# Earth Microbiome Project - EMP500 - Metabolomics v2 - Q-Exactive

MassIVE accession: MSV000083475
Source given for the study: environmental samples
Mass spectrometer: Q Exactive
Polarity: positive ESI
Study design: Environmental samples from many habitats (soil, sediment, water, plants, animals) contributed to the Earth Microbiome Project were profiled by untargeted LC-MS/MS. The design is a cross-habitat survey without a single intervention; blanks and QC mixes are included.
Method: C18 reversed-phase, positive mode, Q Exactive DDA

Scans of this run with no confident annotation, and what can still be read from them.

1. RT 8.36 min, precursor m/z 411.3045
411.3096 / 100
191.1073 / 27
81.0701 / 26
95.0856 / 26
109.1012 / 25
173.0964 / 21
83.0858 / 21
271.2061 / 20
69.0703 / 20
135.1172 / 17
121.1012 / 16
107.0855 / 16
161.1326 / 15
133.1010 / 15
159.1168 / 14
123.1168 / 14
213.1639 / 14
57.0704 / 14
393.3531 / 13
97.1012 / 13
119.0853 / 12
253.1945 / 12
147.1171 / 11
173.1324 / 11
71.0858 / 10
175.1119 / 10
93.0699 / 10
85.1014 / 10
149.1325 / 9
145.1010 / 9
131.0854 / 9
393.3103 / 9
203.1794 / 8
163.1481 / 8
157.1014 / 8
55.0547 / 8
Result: Low-mass fragments fit 173.1324 C13H17+, 163.1481 C12H19+, 161.1326 C12H17+, 159.1168 C12H15+, 157.1014 C12H13+, 149.1325 C11H17+, 147.1171 C11H15+, 145.1010 C11H13+, 135.1172 C10H15+, 133.1010 C10H13+, 131.0854 C10H11+, 123.1168 C9H15+, 119.0853 C9H11+, 109.1012 C8H13+, 107.0855 C8H11+, 97.1012 C7H13+, 95.0856 C7H11+, 93.0699 C7H9+, 85.1014 C6H13+, 83.0858 C6H11+, 81.0701 C6H9+, 71.0858 C5H11+, 69.0703 C5H9+, 57.0704 C4H9+, 55.0547 C4H7+.

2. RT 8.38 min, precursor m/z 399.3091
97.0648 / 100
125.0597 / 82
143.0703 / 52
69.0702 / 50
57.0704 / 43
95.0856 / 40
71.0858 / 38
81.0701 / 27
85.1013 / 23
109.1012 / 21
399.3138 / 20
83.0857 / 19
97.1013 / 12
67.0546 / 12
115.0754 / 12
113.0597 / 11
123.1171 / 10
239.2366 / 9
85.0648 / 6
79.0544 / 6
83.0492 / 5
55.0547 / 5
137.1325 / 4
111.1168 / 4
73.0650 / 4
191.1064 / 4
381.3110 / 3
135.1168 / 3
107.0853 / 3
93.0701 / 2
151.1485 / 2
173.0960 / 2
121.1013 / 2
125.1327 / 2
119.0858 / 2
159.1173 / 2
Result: Best ion formula, uncertain: C23H43O5+.
Annotated peaks: 55.0547: C4H7+ | 57.0704: C4H9+ | 67.0546: C5H7+ | 69.0702: C5H9+ | 71.0858: C5H11+ | 79.0544: C6H7+ | 81.0701: C6H9+ | 83.0492: C5H7O+ | 83.0857: C6H11+ | 85.0648: C5H9O+ | 85.1013: C6H13+ | 95.0856: C7H11+ | 97.0648: C6H9O+ | 97.1013: C7H13+ | 109.1012: C8H13+ | 113.0597: C6H9O2+ | 115.0754: C6H11O2+ | 123.1171: C9H15+ | 125.0597: C7H9O2+ | 137.1325: C10H17+ | 143.0703: C7H11O3+ | 239.2366: C16H31O+ (loss of C7H12O4) | 399.3138: C23H43O5+ (precursor)

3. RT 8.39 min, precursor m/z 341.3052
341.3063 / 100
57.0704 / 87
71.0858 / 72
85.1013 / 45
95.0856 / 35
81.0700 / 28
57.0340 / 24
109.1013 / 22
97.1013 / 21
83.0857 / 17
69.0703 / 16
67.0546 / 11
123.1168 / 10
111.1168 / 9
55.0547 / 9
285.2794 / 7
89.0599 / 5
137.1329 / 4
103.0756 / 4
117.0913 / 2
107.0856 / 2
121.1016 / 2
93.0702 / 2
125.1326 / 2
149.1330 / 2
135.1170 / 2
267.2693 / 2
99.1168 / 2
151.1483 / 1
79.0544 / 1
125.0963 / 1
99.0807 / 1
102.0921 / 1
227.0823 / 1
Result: Tentatively the lipid MG 18:0 (C21H42O4, [M+H-H2O]+).
Annotated peaks: 55.0547: C4H7+ | 57.0340: C3H5O+ | 57.0704: C4H9+ | 67.0546: C5H7+ | 69.0703: C5H9+ | 71.0858: C5H11+ | 81.0700: C6H9+ | 83.0857: C6H11+ | 85.1013: C6H13+ | 95.0856: C7H11+ | 97.1013: C7H13+ | 103.0756: C5H11O2+ | 109.1013: C8H13+ | 111.1168: C8H15+ | 123.1168: C9H15+ | 137.1329: C10H17+ | 285.2794: C18H37O2+ (loss of C3H4O) | 341.3063: C21H41O3+ (precursor)

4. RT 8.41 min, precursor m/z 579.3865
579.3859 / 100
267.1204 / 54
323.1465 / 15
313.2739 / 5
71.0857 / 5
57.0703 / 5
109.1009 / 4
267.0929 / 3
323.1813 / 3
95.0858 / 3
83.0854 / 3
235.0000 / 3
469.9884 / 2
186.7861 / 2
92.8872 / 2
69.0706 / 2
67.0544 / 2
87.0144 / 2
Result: Best ion formula, uncertain: C31H56NaO8+.
Annotated peaks: 57.0703: C4H9+ | 69.0706: C5H9+ | 71.0857: C5H11+ | 83.0854: C6H11+ | 95.0858: C7H11+ | 109.1009: C8H13+ | 267.1204: C12H20NaO5+ | 313.2739: C19H37O3+ | 323.1465: C15H24NaO6+ | 579.3859: C31H56NaO8+ (precursor)

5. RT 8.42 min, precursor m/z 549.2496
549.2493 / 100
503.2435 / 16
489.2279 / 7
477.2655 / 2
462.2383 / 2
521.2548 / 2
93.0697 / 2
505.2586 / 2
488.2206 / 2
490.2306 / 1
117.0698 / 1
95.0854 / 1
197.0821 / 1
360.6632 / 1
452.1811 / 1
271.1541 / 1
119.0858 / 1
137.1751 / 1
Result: Likely formula C33H32N4O4 ([M+H]+, ion C33H33N4O4+). Likely class: Tetrapyrroles and derivatives. This scan alone may not settle the call.
Structure candidates for C33H32N4O4 [M+H]+, most likely first: 29% C=Cc1c(C)c2cc3nc4c5c6nc(cc7[nH]c(cc1[nH]2)c(C)c7CC)C(C)=C6C(=O)OC5(O)C(=O)CCC4C3C | 3% C=CC1=C(C)c2cc3[nH]c(c4c5[nH]c(cc6nc(cc1n2)C(C)=C6CC)c(C)c5C(=O)OC4=O)C(CCC=O)C3C (in silico) | 68% other
Annotated peaks: 93.0697: C7H9+ | 95.0854: C7H11+ | 117.0698: C9H9+ | 119.0858: C9H11+ | 197.0821: C11H9N4+ | 477.2655: C31H33N4O+ (loss of C2O3) | 489.2279: C31H29N4O2+ (loss of C2H4O2) | 503.2435: C32H31N4O2+ (loss of CH2O2) | 505.2586: C32H33N4O2+ (loss of CO2) | 521.2548: C32H33N4O3+ (loss of CO) | 549.2493: C33H33N4O4+ (precursor)

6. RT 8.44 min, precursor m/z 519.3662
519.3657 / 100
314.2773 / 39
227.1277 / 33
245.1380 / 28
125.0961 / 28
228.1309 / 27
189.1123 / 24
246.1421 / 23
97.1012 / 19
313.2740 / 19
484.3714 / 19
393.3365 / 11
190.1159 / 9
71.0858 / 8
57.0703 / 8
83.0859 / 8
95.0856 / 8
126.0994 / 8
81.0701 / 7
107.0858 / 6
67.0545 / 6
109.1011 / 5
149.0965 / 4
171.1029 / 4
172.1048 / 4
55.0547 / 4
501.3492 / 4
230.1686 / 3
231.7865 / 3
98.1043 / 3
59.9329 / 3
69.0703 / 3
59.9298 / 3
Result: Low-mass fragments fit 149.0965 C10H13O+, 125.0961 C8H13O+, 109.1011 C8H13+, 107.0858 C8H11+, 97.1012 C7H13+, 95.0856 C7H11+, 83.0859 C6H11+, 81.0701 C6H9+, 71.0858 C5H11+, 69.0703 C5H9+, 67.0545 C5H7+, 57.0703 C4H9+, 55.0547 C4H7+.

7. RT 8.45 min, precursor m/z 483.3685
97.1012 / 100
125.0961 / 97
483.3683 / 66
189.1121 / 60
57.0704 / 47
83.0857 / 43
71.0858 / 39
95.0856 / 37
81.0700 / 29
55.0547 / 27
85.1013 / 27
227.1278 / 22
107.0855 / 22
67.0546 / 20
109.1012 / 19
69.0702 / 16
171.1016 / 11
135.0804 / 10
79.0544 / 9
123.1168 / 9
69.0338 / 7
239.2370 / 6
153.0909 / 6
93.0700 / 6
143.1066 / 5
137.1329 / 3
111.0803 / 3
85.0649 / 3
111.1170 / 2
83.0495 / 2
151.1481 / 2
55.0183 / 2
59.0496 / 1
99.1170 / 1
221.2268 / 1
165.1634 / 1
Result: Best ion formula, uncertain: C28H51O6+. This ion alone may not settle the call.
Annotated peaks: 55.0547: C4H7+ | 57.0704: C4H9+ | 67.0546: C5H7+ | 69.0338: C4H5O+ | 69.0702: C5H9+ | 71.0858: C5H11+ | 79.0544: C6H7+ | 81.0700: C6H9+ | 83.0857: C6H11+ | 85.1013: C6H13+ | 93.0700: C7H9+ | 95.0856: C7H11+ | 97.1012: C7H13+ | 107.0855: C8H11+ | 109.1012: C8H13+ | 123.1168: C9H15+ | 125.0961: C8H13O+ | 135.0804: C9H11O+ | 143.1066: C8H15O2+ | 153.0909: C9H13O2+ | 171.1016: C9H15O3+ | 189.1121: C9H17O4+ | 227.1278: C12H19O4+ | 239.2370: C16H31O+ | 483.3683: C28H51O6+ (precursor)

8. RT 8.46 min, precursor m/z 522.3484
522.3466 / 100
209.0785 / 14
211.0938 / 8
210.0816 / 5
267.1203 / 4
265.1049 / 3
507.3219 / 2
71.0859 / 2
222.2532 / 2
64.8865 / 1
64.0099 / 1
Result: Likely formula C28H50O7 ([M+Na]+, ion C28H50NaO7+). The selected precursor is its M+1 isotope peak.

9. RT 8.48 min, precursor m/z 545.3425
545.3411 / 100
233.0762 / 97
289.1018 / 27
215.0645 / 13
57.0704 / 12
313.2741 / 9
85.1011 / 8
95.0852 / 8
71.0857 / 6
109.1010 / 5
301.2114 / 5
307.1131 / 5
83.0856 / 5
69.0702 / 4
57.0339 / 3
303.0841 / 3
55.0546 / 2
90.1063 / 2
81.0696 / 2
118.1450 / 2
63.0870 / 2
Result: Low-mass fragments fit 109.1010 C8H13+, 95.0852 C7H11+, 85.1011 C6H13+, 71.0857 C5H11+, 57.0704 C4H9+.

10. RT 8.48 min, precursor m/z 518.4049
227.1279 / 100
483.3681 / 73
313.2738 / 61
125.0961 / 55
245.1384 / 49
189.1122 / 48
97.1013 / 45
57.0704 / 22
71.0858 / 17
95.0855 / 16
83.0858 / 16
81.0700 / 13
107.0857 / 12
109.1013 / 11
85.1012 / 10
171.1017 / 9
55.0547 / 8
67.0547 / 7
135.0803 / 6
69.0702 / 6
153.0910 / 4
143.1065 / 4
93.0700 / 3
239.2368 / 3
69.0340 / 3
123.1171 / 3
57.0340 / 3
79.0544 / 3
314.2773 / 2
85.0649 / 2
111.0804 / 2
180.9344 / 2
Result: Best ion formula, uncertain: C28H56NO7+.
Annotated peaks: 55.0547: C4H7+ | 57.0704: C4H9+ | 67.0547: C5H7+ | 69.0702: C5H9+ | 71.0858: C5H11+ | 81.0700: C6H9+ | 83.0858: C6H11+ | 85.1012: C6H13+ | 95.0855: C7H11+ | 97.1013: C7H13+ | 107.0857: C8H11+ | 109.1013: C8H13+ | 125.0961: C8H13O+ | 135.0803: C9H11O+ | 171.1017: C9H15O3+ | 189.1122: C9H17O4+ | 227.1279: C12H19O4+ | 245.1384: C12H21O5+ | 313.2738: C19H37O3+ | 483.3681: C28H51O6+ (loss of H2O + NH3)

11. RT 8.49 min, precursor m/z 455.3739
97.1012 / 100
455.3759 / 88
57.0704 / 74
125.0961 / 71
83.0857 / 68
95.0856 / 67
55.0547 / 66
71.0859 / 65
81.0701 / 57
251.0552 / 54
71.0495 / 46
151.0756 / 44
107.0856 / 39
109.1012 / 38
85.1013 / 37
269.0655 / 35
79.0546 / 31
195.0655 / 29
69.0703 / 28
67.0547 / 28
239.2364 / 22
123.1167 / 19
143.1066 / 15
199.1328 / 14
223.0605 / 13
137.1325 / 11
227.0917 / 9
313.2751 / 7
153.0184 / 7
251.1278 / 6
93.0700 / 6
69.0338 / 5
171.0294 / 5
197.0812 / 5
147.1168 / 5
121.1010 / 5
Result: Ranked ion formulas (unconfirmed): C27H51O5+ (90% of fragment height). If right, neutral C27H50O5, [M+H]+. If C27H51O5+: assigned ions: 239.2364 C16H31O+, 199.1328 C11H19O3+, 197.0812 C10H13O4+, 151.0756 C9H11O2+, 147.1168 C11H15+, 143.1066 C8H15O2+, 137.1325 C10H17+, 125.0961 C8H13O+, 123.1167 C9H15+, 109.1012 C8H13+, 107.0856 C8H11+, 97.1012 C7H13+, 95.0856 C7H11+, 93.0700 C7H9+, 85.1013 C6H13+, 83.0857 C6H11+, 81.0701 C6H9+, 79.0546 C6H7+, 71.0859 C5H11+, 71.0495 C4H7O+, 69.0703 C5H9+, 69.0338 C4H5O+, 67.0547 C5H7+, 57.0704 C4H9+, 55.0547 C4H7+.

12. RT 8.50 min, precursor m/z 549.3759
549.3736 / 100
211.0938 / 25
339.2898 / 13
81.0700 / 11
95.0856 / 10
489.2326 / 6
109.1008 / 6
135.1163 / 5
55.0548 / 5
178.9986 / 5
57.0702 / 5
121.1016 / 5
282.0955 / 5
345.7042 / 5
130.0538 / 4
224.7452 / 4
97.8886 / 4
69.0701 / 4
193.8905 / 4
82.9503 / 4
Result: Best ion formula, uncertain: C30H54NaO7+.
Annotated peaks: 55.0548: C4H7+ | 57.0702: C4H9+ | 69.0701: C5H9+ | 81.0700: C6H9+ | 95.0856: C7H11+ | 109.1008: C8H13+ | 135.1163: C10H15+ | 211.0938: C9H16NaO4+ | 339.2898: C21H39O3+ | 549.3736: C30H54NaO7+ (precursor)

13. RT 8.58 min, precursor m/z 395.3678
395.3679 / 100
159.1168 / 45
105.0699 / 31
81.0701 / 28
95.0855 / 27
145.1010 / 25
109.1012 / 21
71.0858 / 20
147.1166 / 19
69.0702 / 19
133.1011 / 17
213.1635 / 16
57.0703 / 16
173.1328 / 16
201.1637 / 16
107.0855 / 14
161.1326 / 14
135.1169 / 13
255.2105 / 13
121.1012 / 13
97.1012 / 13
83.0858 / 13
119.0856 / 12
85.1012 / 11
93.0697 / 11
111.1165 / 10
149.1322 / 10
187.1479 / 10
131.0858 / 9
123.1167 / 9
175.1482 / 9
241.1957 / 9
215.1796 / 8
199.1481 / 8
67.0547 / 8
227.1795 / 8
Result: Likely formula C29H50O2 ([M+H-2H2O]+, ion C29H47+). Likely class: Steroids and steroid derivatives.
Annotated peaks: 57.0703: C4H9+ | 67.0547: C5H7+ | 69.0702: C5H9+ | 71.0858: C5H11+ | 81.0701: C6H9+ | 83.0858: C6H11+ | 85.1012: C6H13+ | 93.0697: C7H9+ | 95.0855: C7H11+ | 97.1012: C7H13+ | 105.0699: C8H9+ | 107.0855: C8H11+ | 109.1012: C8H13+ | 111.1165: C8H15+ | 119.0856: C9H11+ | 123.1167: C9H15+ | 131.0858: C10H11+ | 133.1011: C10H13+ | 135.1169: C10H15+ | 145.1010: C11H13+ | 147.1166: C11H15+ | 149.1322: C11H17+ | 159.1168: C12H15+ | 161.1326: C12H17+ | 173.1328: C13H17+ | 175.1482: C13H19+ | 187.1479: C14H19+ | 199.1481: C15H19+ (loss of C14H28) | 201.1637: C15H21+ (loss of C14H26) | 213.1635: C16H21+ (loss of C13H26) | 215.1796: C16H23+ (loss of C13H24) | 227.1795: C17H23+ (loss of C12H24) | 241.1957: C18H25+ (loss of C11H22) | 255.2105: C19H27+ (loss of C10H20) | 395.3679: C29H47+ (precursor)

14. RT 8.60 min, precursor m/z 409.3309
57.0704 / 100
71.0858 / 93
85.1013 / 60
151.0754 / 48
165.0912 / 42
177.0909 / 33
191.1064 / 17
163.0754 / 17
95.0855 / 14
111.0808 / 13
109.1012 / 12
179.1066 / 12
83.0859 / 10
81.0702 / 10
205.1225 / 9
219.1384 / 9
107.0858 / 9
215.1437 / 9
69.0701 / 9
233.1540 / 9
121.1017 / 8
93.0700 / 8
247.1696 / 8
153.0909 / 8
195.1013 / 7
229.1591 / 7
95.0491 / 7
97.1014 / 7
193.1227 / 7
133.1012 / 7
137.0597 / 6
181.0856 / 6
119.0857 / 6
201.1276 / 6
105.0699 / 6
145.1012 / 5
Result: Ion formula C25H45O4+; adduct and structure open. This scan alone may not settle the call.
Annotated peaks: 57.0704: C4H9+ | 69.0701: C5H9+ | 71.0858: C5H11+ | 81.0702: C6H9+ | 83.0859: C6H11+ | 85.1013: C6H13+ | 93.0700: C7H9+ | 95.0491: C6H7O+ | 95.0855: C7H11+ | 97.1014: C7H13+ | 105.0699: C8H9+ | 107.0858: C8H11+ | 109.1012: C8H13+ | 111.0808: C7H11O+ | 119.0857: C9H11+ | 133.1012: C10H13+ | 137.0597: C8H9O2+ | 145.1012: C11H13+ | 151.0754: C9H11O2+ | 153.0909: C9H13O2+ | 163.0754: C10H11O2+ | 165.0912: C10H13O2+ | 177.0909: C11H13O2+ | 179.1066: C11H15O2+ | 181.0856: C10H13O3+ | 191.1064: C12H15O2+ | 193.1227: C12H17O2+ | 195.1013: C11H15O3+ | 201.1276: C14H17O+ | 205.1225: C13H17O2+ | 215.1437: C15H19O+ (loss of C10H26O3) | 219.1384: C14H19O2+ (loss of C11H26O2)

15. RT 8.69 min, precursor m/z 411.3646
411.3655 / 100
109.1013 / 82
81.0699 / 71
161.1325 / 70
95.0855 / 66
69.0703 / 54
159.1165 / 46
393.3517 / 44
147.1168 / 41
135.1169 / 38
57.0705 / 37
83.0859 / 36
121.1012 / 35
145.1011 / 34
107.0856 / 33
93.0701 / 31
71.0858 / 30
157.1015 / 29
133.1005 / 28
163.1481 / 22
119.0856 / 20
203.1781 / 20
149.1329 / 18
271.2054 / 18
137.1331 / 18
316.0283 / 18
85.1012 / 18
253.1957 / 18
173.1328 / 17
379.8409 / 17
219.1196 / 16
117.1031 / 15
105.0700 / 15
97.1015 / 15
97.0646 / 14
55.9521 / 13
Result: Low-mass fragments fit 173.1328 C13H17+, 163.1481 C12H19+, 161.1325 C12H17+, 159.1165 C12H15+, 157.1015 C12H13+, 149.1329 C11H17+, 147.1168 C11H15+, 145.1011 C11H13+, 135.1169 C10H15+, 119.0856 C9H11+, 109.1013 C8H13+, 107.0856 C8H11+, 105.0700 C8H9+, 97.1015 C7H13+, 97.0646 C6H9O+, 95.0855 C7H11+, 93.0701 C7H9+, 85.1012 C6H13+, 83.0859 C6H11+, 81.0699 C6H9+, 71.0858 C5H11+, 69.0703 C5H9+.
